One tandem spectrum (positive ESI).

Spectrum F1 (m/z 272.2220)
83.050;21 <C5H7O+>
93.070;11 <C7H9+>
95.086;11 <C7H11+>
97.065;11 <C6H9O+>
99.045;22 <C5H7O2+>
107.086;19 <C8H11+>
109.065;10 <C7H9O+>
109.101;26 <C8H13+>
119.086;14 <C9H11+>
123.081;19 <C8H11O+>
127.076;100 <C7H11O2+>
133.101;23 <C10H13+>
135.104;10
151.112;12
153.091;32
173.132;10 <C13H17+>
191.143;10 <C13H19O+>
209.154;26 <C13H21O2+>
Annotation: Ion C15H30NO3+, likely [M+NH4]+ of C15H26O3; structure open. Estimated probability 0.84. Observed at 3.2 min.

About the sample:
Sample origin: Homo sapiens
MS platform: Q Exactive
Study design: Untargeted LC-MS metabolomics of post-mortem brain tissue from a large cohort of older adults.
Material: brain tissue
Title: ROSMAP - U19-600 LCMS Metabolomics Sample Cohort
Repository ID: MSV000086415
